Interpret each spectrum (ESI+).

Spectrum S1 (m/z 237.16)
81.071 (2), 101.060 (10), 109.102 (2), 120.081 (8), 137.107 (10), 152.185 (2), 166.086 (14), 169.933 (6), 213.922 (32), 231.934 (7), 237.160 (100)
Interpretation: Small ions: 137.107 C8H13N2+, 120.081 C8H10N+, 101.060 C5H9O2+. No formula scored well. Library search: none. It comes off at 108 s.

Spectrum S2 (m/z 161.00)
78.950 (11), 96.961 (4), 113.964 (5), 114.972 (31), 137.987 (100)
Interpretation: Likely inorganic or metal-containing ion. (p = 0.80). It comes off at 113 s.

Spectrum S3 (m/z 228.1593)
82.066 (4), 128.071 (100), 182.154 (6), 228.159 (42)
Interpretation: Small ions: 128.071 C6H10NO2+. No formula scored well. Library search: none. It comes off at 129 s.

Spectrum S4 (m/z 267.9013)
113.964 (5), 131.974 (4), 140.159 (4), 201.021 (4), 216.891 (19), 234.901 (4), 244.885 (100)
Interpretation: Likely inorganic or metal-containing ion. (p = 0.80). It comes off at 135 s.

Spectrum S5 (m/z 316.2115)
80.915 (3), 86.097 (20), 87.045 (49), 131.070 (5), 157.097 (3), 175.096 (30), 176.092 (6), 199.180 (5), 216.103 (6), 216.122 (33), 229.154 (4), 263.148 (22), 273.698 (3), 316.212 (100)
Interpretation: Small ions: 131.070 C6H11O3+, 87.045 C4H7O2+, 86.097 C5H12N+. No formula scored well. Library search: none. It comes off at 141 s.

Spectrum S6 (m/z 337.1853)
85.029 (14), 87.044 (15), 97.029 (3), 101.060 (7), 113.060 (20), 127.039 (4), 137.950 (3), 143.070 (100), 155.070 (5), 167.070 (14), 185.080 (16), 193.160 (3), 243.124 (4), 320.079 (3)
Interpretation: Small ions: 143.070 C7H11O3+, 113.060 C6H9O2+, 101.060 C5H9O2+, 87.044 C4H7O2+, 85.029 C4H5O2+. No formula scored well. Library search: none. It comes off at 142 s.

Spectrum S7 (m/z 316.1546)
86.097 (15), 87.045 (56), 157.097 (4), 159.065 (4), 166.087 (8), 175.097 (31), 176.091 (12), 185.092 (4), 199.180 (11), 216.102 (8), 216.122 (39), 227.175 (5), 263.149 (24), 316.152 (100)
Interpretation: Small ions: 87.045 C4H7O2+, 86.097 C5H12N+. No formula scored well. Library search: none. It comes off at 142 s.

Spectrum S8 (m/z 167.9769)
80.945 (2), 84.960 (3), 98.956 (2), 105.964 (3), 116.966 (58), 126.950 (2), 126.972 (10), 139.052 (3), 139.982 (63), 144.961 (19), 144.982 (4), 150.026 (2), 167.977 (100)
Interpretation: Likely inorganic or metal-containing ion. (p = 0.80). It comes off at 144 s.

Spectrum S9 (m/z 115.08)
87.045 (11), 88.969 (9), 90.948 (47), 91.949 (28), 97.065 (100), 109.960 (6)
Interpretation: No formula scored well. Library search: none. It comes off at 148 s.

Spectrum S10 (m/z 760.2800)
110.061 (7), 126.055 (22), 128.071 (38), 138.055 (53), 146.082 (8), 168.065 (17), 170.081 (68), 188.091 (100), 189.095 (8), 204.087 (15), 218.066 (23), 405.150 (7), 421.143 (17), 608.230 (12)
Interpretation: Small ions: 146.082 C6H12NO3+, 138.055 C7H8NO2+, 128.071 C6H10NO2+, 126.055 C6H8NO2+, 110.061 C6H8NO+. No formula scored well. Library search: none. It comes off at 150 s.

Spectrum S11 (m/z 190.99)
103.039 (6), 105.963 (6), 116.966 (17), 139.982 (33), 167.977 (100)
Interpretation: Likely inorganic or metal-containing ion. (p = 0.80). It comes off at 152 s.

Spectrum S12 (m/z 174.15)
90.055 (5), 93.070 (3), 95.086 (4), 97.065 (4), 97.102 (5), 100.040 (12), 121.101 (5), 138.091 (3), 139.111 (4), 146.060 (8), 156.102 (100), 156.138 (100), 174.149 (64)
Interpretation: Small ions: 156.138 C9H18NO+. No formula scored well. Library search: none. It comes off at 158 s.

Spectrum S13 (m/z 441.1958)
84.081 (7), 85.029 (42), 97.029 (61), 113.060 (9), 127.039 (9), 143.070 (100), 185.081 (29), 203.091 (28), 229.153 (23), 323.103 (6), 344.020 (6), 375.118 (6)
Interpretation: Small ions: 113.060 C6H9O2+, 97.029 C5H5O2+, 85.029 C4H5O2+, 84.081 C5H10N+. No formula scored well. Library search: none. It comes off at 161 s.

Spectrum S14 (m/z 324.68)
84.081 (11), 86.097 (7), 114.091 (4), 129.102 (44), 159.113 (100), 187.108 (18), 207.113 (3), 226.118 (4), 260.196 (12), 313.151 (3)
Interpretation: Small ions: 86.097 C5H12N+, 84.081 C5H10N+. No formula scored well. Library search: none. It comes off at 168 s.

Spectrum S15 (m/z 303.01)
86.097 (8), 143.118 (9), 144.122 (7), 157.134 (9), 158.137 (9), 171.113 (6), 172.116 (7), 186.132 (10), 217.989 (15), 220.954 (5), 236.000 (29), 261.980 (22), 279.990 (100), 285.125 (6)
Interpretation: Small ions: 86.097 C5H12N+. No formula scored well. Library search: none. It comes off at 168 s.

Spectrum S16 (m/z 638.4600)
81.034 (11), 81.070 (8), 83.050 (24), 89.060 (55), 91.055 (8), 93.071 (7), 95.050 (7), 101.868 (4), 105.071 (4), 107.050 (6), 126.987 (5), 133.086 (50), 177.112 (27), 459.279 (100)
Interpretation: Small ions: 133.086 C6H13O3+, 107.050 C7H7O+, 95.050 C6H7O+, 93.071 C7H9+, 91.055 C7H7+, 89.060 C4H9O2+, 83.050 C5H7O+, 81.070 C6H9+, 81.034 C5H5O+. No formula scored well. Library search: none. It comes off at 176 s.

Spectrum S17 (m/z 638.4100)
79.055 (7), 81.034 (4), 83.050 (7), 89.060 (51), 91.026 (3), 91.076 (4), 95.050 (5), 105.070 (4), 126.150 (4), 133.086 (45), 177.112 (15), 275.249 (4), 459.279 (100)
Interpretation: Small ions: 133.086 C6H13O3+, 95.050 C6H7O+, 89.060 C4H9O2+, 83.050 C5H7O+, 79.055 C6H7+. No formula scored well. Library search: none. It comes off at 177 s.

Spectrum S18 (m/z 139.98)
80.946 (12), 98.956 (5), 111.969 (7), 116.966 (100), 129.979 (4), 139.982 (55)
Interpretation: Likely inorganic or metal-containing ion. (p = 0.80). It comes off at 185 s.

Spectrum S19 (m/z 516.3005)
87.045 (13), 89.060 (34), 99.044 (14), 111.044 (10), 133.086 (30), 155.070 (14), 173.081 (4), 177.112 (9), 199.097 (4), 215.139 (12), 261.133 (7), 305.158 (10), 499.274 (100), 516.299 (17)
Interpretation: Small ions: 133.086 C6H13O3+, 111.044 C6H7O2+, 99.044 C5H7O2+, 89.060 C4H9O2+, 87.045 C4H7O2+. No formula scored well. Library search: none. It comes off at 186 s.

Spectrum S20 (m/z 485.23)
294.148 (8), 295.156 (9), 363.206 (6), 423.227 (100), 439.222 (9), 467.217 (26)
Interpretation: No formula scored well. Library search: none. It comes off at 187 s.

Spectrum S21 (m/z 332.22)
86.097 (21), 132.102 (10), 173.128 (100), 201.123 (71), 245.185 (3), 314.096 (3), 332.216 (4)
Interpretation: Small ions: 132.102 C6H14NO2+, 86.097 C5H12N+. No formula scored well. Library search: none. It comes off at 190 s.

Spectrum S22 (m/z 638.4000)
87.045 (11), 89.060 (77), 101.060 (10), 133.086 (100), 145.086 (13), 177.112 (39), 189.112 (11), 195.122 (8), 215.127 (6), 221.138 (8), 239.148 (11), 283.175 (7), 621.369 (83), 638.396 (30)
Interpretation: Small ions: 145.086 C7H13O3+, 133.086 C6H13O3+, 101.060 C5H9O2+, 89.060 C4H9O2+, 87.045 C4H7O2+. No formula scored well. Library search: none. It comes off at 196 s.

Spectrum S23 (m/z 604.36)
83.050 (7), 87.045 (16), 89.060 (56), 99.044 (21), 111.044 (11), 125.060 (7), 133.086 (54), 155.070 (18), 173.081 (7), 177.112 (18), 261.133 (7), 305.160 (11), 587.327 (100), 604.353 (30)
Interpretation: Small ions: 155.070 C8H11O3+, 133.086 C6H13O3+, 125.060 C7H9O2+, 111.044 C6H7O2+, 99.044 C5H7O2+, 89.060 C4H9O2+, 87.045 C4H7O2+, 83.050 C5H7O+. No formula scored well. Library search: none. It comes off at 197 s.

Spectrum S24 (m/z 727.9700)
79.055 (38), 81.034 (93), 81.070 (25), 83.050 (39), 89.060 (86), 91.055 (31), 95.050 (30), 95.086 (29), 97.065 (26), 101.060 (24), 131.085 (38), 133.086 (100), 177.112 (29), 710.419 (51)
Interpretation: Small ions: 133.086 C6H13O3+, 131.085 C10H11+, 101.060 C5H9O2+, 97.065 C6H9O+, 95.086 C7H11+, 95.050 C6H7O+, 91.055 C7H7+, 89.060 C4H9O2+, 83.050 C5H7O+, 81.070 C6H9+, 81.034 C5H5O+, 79.055 C6H7+. No formula scored well. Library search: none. It comes off at 202 s.

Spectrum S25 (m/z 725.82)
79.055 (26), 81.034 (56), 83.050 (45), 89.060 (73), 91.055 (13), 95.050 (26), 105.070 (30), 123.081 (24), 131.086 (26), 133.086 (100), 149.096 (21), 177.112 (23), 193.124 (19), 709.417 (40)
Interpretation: Small ions: 133.086 C6H13O3+, 131.086 C10H11+, 123.081 C8H11O+, 105.070 C8H9+, 95.050 C6H7O+, 91.055 C7H7+, 89.060 C4H9O2+, 83.050 C5H7O+, 81.034 C5H5O+, 79.055 C6H7+. No formula scored well. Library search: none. It comes off at 202 s.

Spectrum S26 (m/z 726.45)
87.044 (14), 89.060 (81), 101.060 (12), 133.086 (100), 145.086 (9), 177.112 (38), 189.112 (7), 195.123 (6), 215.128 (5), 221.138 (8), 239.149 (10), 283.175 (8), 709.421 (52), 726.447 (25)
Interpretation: Small ions: 133.086 C6H13O3+, 101.060 C5H9O2+, 89.060 C4H9O2+, 87.044 C4H7O2+. No formula scored well. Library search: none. It comes off at 204 s.

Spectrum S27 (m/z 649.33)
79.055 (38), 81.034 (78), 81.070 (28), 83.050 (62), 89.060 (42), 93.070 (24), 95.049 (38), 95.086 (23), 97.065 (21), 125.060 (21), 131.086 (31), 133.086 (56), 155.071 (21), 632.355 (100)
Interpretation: Small ions: 155.071 C8H11O3+, 133.086 C6H13O3+, 131.086 C10H11+, 125.060 C7H9O2+, 97.065 C6H9O+, 95.086 C7H11+, 95.049 C6H7O+, 93.070 C7H9+, 89.060 C4H9O2+, 83.050 C5H7O+, 81.070 C6H9+, 81.034 C5H5O+, 79.055 C6H7+. No formula scored well. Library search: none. It comes off at 204 s.

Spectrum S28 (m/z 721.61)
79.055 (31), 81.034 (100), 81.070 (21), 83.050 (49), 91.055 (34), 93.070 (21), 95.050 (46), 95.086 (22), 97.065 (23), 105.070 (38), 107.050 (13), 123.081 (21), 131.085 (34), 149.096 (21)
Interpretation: Small ions: 149.096 C10H13O+, 131.085 C10H11+, 123.081 C8H11O+, 107.050 C7H7O+, 105.070 C8H9+, 97.065 C6H9O+, 95.086 C7H11+, 95.050 C6H7O+, 93.070 C7H9+, 91.055 C7H7+, 83.050 C5H7O+, 81.070 C6H9+, 81.034 C5H5O+, 79.055 C6H7+. No formula scored well. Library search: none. It comes off at 205 s.

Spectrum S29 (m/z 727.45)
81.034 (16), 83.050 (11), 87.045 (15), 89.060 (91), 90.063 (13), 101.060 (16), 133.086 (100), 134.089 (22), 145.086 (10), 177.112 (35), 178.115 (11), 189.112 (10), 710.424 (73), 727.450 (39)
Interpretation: Likely formula C31H64O17 ([M+NH4]+, ion C31H68NO17+). The selected precursor is its M+1 isotope peak. (p = 0.74). It comes off at 205 s.

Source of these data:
Sample origin: Homo sapiens
Acquired on: Q Exactive
Study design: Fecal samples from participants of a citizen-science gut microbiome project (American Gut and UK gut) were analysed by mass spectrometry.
Material: feces
Method: Q Exactive
Data set: AMG SeedGrant
Repository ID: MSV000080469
